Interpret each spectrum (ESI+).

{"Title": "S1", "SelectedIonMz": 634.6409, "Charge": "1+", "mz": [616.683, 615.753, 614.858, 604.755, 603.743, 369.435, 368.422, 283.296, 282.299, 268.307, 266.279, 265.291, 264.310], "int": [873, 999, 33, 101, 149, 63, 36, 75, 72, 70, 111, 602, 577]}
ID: Ion formula probably C42H82NO2+. The selected precursor is its M+2 isotope peak. tR 64.9 min.

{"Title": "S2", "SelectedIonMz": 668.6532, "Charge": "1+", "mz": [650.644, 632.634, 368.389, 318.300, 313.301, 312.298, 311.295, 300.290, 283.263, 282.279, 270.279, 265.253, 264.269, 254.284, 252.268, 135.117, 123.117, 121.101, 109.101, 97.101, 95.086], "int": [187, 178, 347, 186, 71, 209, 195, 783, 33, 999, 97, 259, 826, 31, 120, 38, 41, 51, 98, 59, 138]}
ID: A weak lead: Cer 42:0;O3, C42H85NO4, [M+H]+. tR 64.0 min.
Assigned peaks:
  m/z 650.644 C42H84NO3+ loss of H2O
  m/z 632.634 C42H82NO2+ loss of 2 H2O
  m/z 368.389 C24H50NO+
  m/z 318.300 C18H40NO3+
  m/z 311.295 C20H39O2+
  m/z 300.290 C18H38NO2+
  m/z 282.279 C18H36NO+
  m/z 270.279 C17H36NO+
  m/z 265.253 C18H33O+
  m/z 264.269 C18H34N+
  m/z 252.268 C17H34N+
  m/z 123.117 C9H15+
  m/z 121.101 C9H13+
  m/z 109.101 C8H13+
  m/z 97.101 C7H13+
  m/z 95.086 C7H11+

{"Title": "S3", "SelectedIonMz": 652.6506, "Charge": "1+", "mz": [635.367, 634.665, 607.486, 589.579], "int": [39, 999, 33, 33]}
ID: Ion formula probably C42H84NO3+. The selected precursor is its M+2 isotope peak. tR 65.0 min.

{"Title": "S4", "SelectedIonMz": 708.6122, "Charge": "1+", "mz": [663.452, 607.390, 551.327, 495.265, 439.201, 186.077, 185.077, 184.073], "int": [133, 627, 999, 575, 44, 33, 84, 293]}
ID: Ion formula probably C43H82NO6+. This spectrum alone may not be enough to confirm it. Some main peaks are unassigned, so the spectrum may be mixed. tR 62.7 min.

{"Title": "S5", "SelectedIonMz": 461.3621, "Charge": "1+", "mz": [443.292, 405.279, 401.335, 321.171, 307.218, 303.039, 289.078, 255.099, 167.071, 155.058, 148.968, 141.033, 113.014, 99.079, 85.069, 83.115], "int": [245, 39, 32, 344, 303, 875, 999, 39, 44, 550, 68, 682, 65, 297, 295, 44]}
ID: Ion formula C29H49O4+; adduct and structure open. This scan alone may not settle the call. Some main peaks are unassigned, so the spectrum may be mixed. tR 64.9 min.

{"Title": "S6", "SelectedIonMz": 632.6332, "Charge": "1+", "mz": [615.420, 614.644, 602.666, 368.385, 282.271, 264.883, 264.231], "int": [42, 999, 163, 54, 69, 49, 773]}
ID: Ion formula C42H82NO2+; adduct and structure open. This scan alone may not settle the call. Some main peaks are unassigned, so the spectrum may be mixed. tR 64.8 min.

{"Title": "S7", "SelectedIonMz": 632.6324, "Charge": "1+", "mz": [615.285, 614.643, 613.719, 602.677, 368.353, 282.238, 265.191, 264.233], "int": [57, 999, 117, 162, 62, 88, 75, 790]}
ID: Ion formula C42H82NO2+; adduct and structure open. This scan alone may not settle the call. Some main peaks are unassigned, so the spectrum may be mixed. tR 62.7 min.

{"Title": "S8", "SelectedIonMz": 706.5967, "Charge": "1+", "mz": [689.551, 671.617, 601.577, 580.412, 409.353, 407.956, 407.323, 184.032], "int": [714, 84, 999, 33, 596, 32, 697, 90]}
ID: Ion formula probably C43H80NO6+. tR 62.8 min.
Assigned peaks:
  m/z 601.577 C37H77O5+ loss of C6H3NO

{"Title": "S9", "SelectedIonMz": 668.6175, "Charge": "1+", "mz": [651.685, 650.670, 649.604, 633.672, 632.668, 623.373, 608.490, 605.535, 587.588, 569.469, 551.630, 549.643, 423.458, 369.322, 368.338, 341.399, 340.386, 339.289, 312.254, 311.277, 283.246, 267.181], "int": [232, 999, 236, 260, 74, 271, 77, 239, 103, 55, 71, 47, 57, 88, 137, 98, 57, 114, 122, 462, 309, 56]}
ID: Ion formula probably C41H82NO5+. tR 62.7 min.

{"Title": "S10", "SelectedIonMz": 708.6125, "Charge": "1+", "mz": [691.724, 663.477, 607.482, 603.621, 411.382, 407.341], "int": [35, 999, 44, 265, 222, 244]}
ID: Ion formula C43H82NO6+; adduct and structure open. This scan alone may not settle the call. Some main peaks are unassigned, so the spectrum may be mixed. tR 64.8 min.

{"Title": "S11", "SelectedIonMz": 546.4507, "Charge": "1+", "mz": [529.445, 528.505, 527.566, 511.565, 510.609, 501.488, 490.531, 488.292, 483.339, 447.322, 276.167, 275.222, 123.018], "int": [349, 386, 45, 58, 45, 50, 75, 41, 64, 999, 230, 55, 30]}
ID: Ion formula C34H60NO4+; adduct and structure open. This scan alone may not settle the call. tR 64.7 min.

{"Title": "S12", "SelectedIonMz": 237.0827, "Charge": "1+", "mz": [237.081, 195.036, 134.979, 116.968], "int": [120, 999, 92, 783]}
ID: Reads as calcium adduct ion (CaC8H21O3S+). tR 64.5 min.

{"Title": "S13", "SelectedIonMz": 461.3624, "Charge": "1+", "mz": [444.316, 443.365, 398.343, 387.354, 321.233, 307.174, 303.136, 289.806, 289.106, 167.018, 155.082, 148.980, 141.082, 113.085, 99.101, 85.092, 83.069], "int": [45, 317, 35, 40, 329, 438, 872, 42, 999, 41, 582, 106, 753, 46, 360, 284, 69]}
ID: Ion formula C29H49O4+; adduct and structure open. This scan alone may not settle the call. Some main peaks are unassigned, so the spectrum may be mixed. tR 63.2 min.

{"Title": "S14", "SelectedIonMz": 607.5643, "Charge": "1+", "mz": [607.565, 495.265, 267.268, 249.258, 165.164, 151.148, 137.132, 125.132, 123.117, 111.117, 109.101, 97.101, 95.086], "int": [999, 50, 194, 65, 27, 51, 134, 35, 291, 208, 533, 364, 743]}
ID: Ion formula C39H75O4+; adduct and structure open. Class: Glycerolipids. tR 64.4 min.
Assigned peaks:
  m/z 607.565 C39H75O4+ precursor
  m/z 267.268 C18H35O+
  m/z 249.258 C18H33+
  m/z 151.148 C11H19+
  m/z 137.132 C10H17+
  m/z 125.132 C9H17+
  m/z 123.117 C9H15+
  m/z 111.117 C8H15+
  m/z 109.101 C8H13+
  m/z 97.101 C7H13+
  m/z 95.086 C7H11+

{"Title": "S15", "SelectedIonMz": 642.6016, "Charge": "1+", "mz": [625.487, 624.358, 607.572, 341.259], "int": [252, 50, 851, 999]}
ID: Ion formula probably C39H80NO5+. tR 64.4 min.

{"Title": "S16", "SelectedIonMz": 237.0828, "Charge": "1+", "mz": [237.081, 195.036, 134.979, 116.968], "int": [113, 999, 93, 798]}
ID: Reads as calcium adduct ion (CaC8H21O3S+). tR 63.5 min.

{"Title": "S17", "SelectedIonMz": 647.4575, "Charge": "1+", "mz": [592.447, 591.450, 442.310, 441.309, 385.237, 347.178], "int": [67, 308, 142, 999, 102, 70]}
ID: Ion formula C42H64O3P+; adduct and structure open. This scan alone may not settle the call. tR 64.5 min.

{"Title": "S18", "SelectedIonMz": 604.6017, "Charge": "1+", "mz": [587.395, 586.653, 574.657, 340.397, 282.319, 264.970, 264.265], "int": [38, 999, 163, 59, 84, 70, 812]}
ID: Ion formula probably C40H78NO2+. Some main peaks are unassigned, so the spectrum may be mixed. tR 62.9 min.

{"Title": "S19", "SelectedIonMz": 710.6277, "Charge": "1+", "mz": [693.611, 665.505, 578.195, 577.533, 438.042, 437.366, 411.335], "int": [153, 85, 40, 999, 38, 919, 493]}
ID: Ion formula C43H84NO6+; adduct and structure open. Class: Glycerolipids. This scan alone may not settle the call. tR 65.7 min.
Assigned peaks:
  m/z 577.533 C41H69O+ loss of C2H15NO5

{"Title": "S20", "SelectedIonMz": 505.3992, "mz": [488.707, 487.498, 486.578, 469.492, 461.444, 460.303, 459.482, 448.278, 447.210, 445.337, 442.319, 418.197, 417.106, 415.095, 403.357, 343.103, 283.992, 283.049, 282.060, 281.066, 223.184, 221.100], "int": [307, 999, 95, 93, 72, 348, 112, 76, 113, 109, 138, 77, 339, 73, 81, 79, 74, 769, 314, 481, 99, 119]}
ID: Reads as siloxane background ion. This scan alone may not settle the call. tR 63.2 min.

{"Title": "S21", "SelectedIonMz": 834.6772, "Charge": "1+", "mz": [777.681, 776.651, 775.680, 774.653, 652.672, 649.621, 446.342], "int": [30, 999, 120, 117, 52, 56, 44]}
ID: A weak lead: HexCer 42:1;O2, C48H93NO8, [M+Na]+. This ion alone may not settle the call. tR 62.7 min.
Assigned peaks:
  m/z 775.680 C47H92NaO6+ loss of CHNO2
  m/z 652.672 C44H87NNa+ loss of C4H6O8
  m/z 446.342 C31H44NO+

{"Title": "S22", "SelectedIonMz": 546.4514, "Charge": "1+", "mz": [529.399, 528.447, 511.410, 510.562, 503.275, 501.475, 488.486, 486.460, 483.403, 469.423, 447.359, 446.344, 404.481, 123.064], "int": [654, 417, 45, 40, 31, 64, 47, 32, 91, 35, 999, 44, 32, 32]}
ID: Ion formula probably C34H60NO4+. This scan alone may not settle the call. tR 63.3 min.

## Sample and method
Species: Mus musculus
Mass spectrometer: LTQ Orbitrap Velos Pro
Sample metadata: method: lipidomics LC-MS/MS positive mode, LTQ Orbitrap Velos Pro; material: lung; time: 4 days
Dataset: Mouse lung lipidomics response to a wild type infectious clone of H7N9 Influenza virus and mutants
